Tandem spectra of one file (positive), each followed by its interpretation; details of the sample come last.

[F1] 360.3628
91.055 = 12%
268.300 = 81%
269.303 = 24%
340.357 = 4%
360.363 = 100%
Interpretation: [M]+ of C25H46N; probably Cetalkonium, CCCCCCCCCCCCCCCC[N+](C)(C)Cc1ccccc1 or a near isomer. RT = 9.0 min.
Possible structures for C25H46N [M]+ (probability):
  Cetalkonium, CCCCCCCCCCCCCCCC[N+](C)(C)Cc1ccccc1, p=0.83
  something else, p=0.17

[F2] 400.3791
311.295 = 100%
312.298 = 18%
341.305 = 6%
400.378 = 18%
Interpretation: Peaks explained: 341.305 C21H41O3+, 311.295 C20H39O2+. [M]+ of C24H50NO3; a weak lead is 2-hydroxyethyl-dimethyl-(2-octadecanoyloxyethyl)azanium, CCCCCCCCCCCCCCCCCC(=O)OCC[N+](C)(C)CCO or something close to it. RT = 9.0 min.
Possible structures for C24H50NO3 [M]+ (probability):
  2-hydroxyethyl-dimethyl-(2-octadecanoyloxyethyl)azanium, CCCCCCCCCCCCCCCCCC(=O)OCC[N+](C)(C)CCO, p=0.59
  something else, p=0.41

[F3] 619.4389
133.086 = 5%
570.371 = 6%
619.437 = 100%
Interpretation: The ion is C31H64NaO10+. Another ion of the same compound would help confirm this. RT = 9.1 min

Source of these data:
Organism listed for the study: Homo sapiens
MS platform: maXis
Preparation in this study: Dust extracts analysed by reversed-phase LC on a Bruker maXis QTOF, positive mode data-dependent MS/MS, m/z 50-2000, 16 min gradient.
Health: no asthma
Material: child mattress dust
Title: Mattress Dust
